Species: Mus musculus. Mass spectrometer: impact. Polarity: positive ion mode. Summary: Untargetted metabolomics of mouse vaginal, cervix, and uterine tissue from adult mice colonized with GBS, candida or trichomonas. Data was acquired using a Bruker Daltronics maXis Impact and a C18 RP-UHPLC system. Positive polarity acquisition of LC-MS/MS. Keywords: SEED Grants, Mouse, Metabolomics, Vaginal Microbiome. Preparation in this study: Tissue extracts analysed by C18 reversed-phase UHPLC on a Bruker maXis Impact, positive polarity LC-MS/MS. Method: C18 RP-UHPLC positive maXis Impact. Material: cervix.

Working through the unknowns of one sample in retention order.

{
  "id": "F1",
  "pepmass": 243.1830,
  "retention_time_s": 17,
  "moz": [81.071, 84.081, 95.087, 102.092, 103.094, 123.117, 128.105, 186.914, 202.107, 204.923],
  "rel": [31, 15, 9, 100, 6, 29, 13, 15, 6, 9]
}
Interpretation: Fragments with one fitting formula: 123.117 C9H15+, 102.092 C5H12NO+, 84.081 C5H10N+. Often a marker: 84.081 (lysine or pipecolate immonium); isomers are possible. No formula scored well. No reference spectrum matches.

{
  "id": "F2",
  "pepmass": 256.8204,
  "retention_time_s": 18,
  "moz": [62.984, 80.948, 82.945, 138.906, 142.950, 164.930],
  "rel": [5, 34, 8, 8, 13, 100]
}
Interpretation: Likely inorganic or metal-containing ion. Estimated probability 0.80.

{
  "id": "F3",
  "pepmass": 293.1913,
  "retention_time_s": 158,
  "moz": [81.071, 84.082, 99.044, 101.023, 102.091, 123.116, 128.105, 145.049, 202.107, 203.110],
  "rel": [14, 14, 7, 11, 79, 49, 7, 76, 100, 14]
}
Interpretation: Fragments with one fitting formula: 123.116 C9H15+, 81.071 C6H9+. No formula scored well. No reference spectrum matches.

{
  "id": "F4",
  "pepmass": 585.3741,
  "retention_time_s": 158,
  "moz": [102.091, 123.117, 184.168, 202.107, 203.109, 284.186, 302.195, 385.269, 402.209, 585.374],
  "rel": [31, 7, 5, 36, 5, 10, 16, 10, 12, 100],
  "ion": ["C5H12NO+", "C9H15+", "", "C9H16NO4+", "", "C15H26NO4+", "C15H28NO5+", "C20H37N2O5+", "", "C30H53N2O9+ precursor"]
}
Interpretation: C30H53N2O9+; most likely C30H52N2O9 as [M+H]+. No structure assigned. Estimated probability 0.72.

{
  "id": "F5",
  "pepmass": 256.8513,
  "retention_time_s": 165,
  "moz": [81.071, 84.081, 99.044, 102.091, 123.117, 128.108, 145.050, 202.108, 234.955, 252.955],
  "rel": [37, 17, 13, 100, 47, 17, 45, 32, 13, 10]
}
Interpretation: No formula scored well. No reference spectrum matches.

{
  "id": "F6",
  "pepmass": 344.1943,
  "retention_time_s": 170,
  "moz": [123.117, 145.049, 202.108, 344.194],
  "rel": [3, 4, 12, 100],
  "ion": ["C9H15+", "", "C10H15N2NaO+•", "C17H27N3NaO3+ precursor"]
}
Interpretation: Tentative composition C17H27N3NaO3+. Another ion of the same compound would help confirm this. Estimated probability 0.76.

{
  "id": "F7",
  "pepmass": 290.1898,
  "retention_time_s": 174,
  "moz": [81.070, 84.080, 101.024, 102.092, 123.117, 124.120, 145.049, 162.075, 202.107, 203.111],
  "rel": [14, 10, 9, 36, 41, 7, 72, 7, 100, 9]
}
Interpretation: Fragments with one fitting formula: 123.117 C9H15+, 102.092 C5H12NO+, 84.080 C5H10N+, 81.070 C6H9+. No formula scored well. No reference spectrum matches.

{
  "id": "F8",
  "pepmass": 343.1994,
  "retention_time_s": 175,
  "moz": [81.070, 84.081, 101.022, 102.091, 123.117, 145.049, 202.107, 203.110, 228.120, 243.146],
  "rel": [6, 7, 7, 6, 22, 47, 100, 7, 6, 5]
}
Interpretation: Fragments with one fitting formula: 123.117 C9H15+, 84.081 C5H10N+, 81.070 C6H9+. No formula scored well. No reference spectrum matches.

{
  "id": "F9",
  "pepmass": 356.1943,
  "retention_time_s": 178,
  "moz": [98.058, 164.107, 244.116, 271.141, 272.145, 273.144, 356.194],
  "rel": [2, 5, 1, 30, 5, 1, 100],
  "ion": ["C3H9NNaO+", "C10H14NO+", "", "C14H20N2NaO2+ loss of C4H7NO", "", "", "C18H27N3NaO3+ precursor"]
}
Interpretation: C18H27N3NaO3+; most likely C18H27N3O3 as [M+Na]+. No structure assigned. Another ion of the same compound would help confirm this. Estimated probability 0.85.

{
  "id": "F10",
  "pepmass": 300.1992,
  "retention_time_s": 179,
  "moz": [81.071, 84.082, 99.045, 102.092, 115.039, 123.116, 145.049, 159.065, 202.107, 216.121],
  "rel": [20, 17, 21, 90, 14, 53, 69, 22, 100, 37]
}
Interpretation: Likely magnesium adduct ion: MgC12H31NO4Na+. Estimated probability 0.56.

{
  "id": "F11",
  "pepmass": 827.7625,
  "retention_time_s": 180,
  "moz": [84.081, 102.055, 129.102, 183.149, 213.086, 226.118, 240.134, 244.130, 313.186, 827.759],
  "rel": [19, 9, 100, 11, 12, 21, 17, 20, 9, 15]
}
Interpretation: Fragments with one fitting formula: 102.055 C4H8NO2+, 84.081 C5H10N+. Often a marker: 84.081 (lysine or pipecolate immonium); isomers are possible. No formula scored well. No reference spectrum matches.

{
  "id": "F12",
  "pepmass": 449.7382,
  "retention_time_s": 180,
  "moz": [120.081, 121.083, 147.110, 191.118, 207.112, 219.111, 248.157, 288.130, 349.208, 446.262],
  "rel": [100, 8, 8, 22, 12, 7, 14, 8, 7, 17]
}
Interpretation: Fragments with one fitting formula: 120.081 C8H10N+. Often a marker: 120.081 (phenylalanine immonium); isomers are possible. No formula scored well. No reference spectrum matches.

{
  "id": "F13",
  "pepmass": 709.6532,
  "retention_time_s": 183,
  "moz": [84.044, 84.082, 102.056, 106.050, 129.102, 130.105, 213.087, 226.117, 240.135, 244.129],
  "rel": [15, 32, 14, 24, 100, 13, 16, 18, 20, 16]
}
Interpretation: Fragments with one fitting formula: 106.050 C3H8NO3+, 102.056 C4H8NO2+, 84.082 C5H10N+, 84.044 C4H6NO+. Often a marker: 84.082 (lysine or pipecolate immonium), 84.044 (glutamate or glutamine fragment); isomers are possible. No formula scored well. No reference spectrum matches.

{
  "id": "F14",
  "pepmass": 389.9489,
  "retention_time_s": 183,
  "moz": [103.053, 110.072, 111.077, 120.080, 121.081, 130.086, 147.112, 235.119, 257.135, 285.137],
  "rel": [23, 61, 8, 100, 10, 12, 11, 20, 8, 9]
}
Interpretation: Fragments with one fitting formula: 147.112 C6H15N2O2+, 130.086 C6H12NO2+, 120.080 C8H10N+. Often a marker: 120.080 (phenylalanine immonium); isomers are possible. No formula scored well. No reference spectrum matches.

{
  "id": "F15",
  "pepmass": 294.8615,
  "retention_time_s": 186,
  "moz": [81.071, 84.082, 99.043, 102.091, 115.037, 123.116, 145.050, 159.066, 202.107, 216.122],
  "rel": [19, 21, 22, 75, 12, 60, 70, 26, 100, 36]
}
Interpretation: Fragments with one fitting formula: 81.071 C6H9+. No formula scored well. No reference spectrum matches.

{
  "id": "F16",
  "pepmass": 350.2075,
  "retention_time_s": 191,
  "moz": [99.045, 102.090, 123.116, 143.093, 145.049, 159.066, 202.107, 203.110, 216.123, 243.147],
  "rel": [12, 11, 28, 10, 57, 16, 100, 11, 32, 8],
  "ion": ["C5H7O2+", "", "C9H15+", "", "C6H9O4+", "C7H11O4+", "C9H16NO4+", "", "C10H18NO4+", ""]
}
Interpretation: C18H28N3O4+; most likely C18H27N3O4 as [M+H]+. No structure assigned. This scan alone may not settle the call. Estimated probability 0.74.
Ranked candidates for C18H27N3O4 [M+H]+: Leu-Ala-Phe, CC(C)CC(N)C(=O)NC(C)C(=O)NC(Cc1ccccc1)C(=O)O: 6%; Phe-Ala-Ile, CCC(C)C(NC(=O)C(C)NC(=O)C(N)Cc1ccccc1)C(=O)O: 6%; Phe-Ile-Ala, CCC(C)C(NC(=O)C(N)Cc1ccccc1)C(=O)NC(C)C(=O)O: 4%; Ala-Phe-Leu, CC(C)CC(NC(=O)C(Cc1ccccc1)NC(=O)C(C)N)C(=O)O: 4%; Phe-Leu-Ala, CC(C)CC(NC(=O)C(N)Cc1ccccc1)C(=O)NC(C)C(=O)O: 4%; not listed: 76%

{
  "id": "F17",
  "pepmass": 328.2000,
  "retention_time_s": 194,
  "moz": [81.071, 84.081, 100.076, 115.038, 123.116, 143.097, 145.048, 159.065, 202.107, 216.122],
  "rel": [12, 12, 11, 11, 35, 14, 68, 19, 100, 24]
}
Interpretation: Fragments with one fitting formula: 123.116 C9H15+, 100.076 C5H10NO+, 84.081 C5H10N+. No formula scored well. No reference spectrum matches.

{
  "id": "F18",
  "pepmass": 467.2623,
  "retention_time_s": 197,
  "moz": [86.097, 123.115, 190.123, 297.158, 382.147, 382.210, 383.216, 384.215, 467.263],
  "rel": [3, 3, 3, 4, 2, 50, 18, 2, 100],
  "ion": ["C5H12N+", "", "C12H16NO+", "", "", "C20H29N3NaO3+ loss of C4H7NO", "", "", "C24H36N4NaO4+ precursor"]
}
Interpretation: Tentative composition C24H36N4NaO4+. Estimated probability 0.56.
Ranked candidates for C24H36N4O4 [M+Na]+: CCCNC(=O)N(C)CC1Oc2ncc(C3=CCCC3)cc2C(=O)N(C(C)CO)CC1C: 7%; CC(C)NC(=O)N1CCC(CC(=O)O)C(CCN2CC3CC(C2)c2cccc(=O)n2C3)C1: 4%; not listed: 89%

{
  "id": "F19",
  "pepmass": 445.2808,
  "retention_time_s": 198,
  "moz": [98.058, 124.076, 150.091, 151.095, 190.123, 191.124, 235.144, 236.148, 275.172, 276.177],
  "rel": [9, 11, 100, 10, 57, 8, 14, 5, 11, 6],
  "ion": ["", "C7H10NO+", "C9H12NO+", "", "C12H16NO+", "", "C13H19N2O2+", "", "C11H23N4O4+", ""]
}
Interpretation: Tentative composition C24H37N4O4+. Another ion of the same compound would help confirm this. Estimated probability 0.73.

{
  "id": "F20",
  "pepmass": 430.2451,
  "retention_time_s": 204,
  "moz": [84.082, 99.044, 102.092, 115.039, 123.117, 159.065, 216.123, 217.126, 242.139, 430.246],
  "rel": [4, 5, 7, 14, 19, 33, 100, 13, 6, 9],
  "ion": ["C5H10N+ tetrahydropyridinium (piperidine type)", "C5H7O2+", "C5H12NO+", "C5H7O3+ from *C(=O)CCC(=O)OC", "C9H15+", "C7H11O4+ from *CCOC(=O)CCC(=O)OC", "C10H18NO4+", "", "C12H20NO4+", "C21H36NO8+ precursor"]
}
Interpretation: Likely COC(=O)CCC(=O)OCCN1C(C)(C)CC(OC(=O)CCC(=O)OC)CC1(C)C (C21H35NO8, [M+H]+). Class: Carboxylic acids and derivatives. Estimated probability 0.78.
Ranked candidates for C21H35NO8 [M+H]+: COC(=O)CCC(=O)OCCN1C(C)(C)CC(OC(=O)CCC(=O)OC)CC1(C)C: 78%; not listed: 22%

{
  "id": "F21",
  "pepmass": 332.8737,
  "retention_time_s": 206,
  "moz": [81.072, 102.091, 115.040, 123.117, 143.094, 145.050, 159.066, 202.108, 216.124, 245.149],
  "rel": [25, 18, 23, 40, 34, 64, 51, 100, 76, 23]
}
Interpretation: Fragments with one fitting formula: 123.117 C9H15+, 102.091 C5H12NO+. No formula scored well. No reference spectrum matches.

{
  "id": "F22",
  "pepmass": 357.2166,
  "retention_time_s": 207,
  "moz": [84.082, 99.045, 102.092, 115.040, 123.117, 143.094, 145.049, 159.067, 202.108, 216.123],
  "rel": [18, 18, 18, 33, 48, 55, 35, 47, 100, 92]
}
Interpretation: Likely magnesium adduct ion: MgC17H34N2O2Cl+. Estimated probability 0.51.

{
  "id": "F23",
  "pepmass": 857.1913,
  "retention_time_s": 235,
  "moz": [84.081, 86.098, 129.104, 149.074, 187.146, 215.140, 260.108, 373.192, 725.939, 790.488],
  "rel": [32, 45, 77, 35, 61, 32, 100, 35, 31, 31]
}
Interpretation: Fragments with one fitting formula: 84.081 C5H10N+. Often a marker: 84.081 (lysine or pipecolate immonium); isomers are possible. No formula scored well. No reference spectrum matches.

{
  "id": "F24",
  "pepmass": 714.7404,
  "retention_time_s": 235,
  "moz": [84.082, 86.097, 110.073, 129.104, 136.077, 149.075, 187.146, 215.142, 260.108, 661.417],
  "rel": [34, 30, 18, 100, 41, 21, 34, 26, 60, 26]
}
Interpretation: Fragments with one fitting formula: 86.097 C5H12N+. Often a marker: 86.097 (leucine or isoleucine immonium); isomers are possible. No formula scored well. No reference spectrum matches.

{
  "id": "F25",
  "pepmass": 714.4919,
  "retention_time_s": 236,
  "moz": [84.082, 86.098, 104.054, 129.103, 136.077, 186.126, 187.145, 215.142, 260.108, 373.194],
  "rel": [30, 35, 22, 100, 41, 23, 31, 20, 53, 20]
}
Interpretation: No formula scored well. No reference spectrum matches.

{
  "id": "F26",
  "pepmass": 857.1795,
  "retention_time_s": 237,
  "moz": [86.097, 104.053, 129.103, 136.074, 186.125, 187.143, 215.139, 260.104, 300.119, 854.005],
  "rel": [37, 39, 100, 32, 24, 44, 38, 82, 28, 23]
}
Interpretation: Fragments with one fitting formula: 129.103 C6H13N2O+, 86.097 C5H12N+. Often a marker: 86.097 (leucine or isoleucine immonium); isomers are possible. No formula scored well. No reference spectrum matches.

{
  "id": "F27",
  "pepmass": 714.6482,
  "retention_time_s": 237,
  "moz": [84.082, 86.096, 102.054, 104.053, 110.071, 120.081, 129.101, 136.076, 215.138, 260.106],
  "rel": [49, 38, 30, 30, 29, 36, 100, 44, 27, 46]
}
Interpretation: Fragments with one fitting formula: 136.076 C8H10NO+, 120.081 C8H10N+, 110.071 C5H8N3+, 102.054 C4H8NO2+, 86.096 C5H12N+. Often a marker: 136.076 (tyrosine immonium), 120.081 (phenylalanine immonium), 110.071 (histidine immonium); isomers are possible. No formula scored well. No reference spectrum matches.

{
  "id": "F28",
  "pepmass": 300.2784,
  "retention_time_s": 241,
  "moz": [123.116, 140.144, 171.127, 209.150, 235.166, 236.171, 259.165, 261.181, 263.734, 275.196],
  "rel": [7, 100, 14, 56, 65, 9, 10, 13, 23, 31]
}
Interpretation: No formula scored well. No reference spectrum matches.

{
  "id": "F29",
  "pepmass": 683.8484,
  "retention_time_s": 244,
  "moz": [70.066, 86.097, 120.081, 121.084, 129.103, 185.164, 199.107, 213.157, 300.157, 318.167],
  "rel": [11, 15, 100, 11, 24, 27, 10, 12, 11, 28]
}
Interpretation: Fragments with one fitting formula: 120.081 C8H10N+, 86.097 C5H12N+. Often a marker: 120.081 (phenylalanine immonium), 86.097 (leucine or isoleucine immonium); isomers are possible. No formula scored well. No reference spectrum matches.

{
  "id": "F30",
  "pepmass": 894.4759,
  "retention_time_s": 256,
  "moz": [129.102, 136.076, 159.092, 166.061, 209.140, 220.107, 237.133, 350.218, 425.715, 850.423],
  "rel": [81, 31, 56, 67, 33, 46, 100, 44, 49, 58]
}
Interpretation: Fragments with one fitting formula: 136.076 C8H10NO+, 129.102 C6H13N2O+. Often a marker: 136.076 (tyrosine immonium); isomers are possible. No formula scored well. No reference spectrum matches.

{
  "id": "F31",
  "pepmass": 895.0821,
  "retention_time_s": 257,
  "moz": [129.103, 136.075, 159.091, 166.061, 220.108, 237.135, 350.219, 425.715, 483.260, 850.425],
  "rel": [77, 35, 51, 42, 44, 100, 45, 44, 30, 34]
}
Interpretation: Fragments with one fitting formula: 159.091 C10H11N2+, 129.103 C6H13N2O+. Often a marker: 159.091 (tryptophan immonium); isomers are possible. No formula scored well. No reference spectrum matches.

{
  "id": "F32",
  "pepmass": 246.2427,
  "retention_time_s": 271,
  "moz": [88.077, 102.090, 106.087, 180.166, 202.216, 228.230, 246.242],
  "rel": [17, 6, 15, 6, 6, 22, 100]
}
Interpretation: Composition C14H32NO2+; not identified further. This scan alone may not settle the call.

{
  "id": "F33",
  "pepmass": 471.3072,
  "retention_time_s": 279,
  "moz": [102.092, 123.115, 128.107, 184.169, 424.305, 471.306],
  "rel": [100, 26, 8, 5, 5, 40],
  "ion": ["C5H12NO+", "", "C7H14NO+", "C11H22NO+", "", "C24H43N2O7+ precursor"]
}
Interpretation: C24H43N2O7+; most likely C24H42N2O7 as [M+H]+. No structure assigned. Estimated probability 0.79.

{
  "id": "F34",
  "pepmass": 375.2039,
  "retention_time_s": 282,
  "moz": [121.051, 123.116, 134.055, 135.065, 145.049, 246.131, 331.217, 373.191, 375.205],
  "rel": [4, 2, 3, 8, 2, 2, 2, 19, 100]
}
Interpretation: Composition C22H28N2NaO2+; not identified further. Another ion of the same compound would help confirm this.
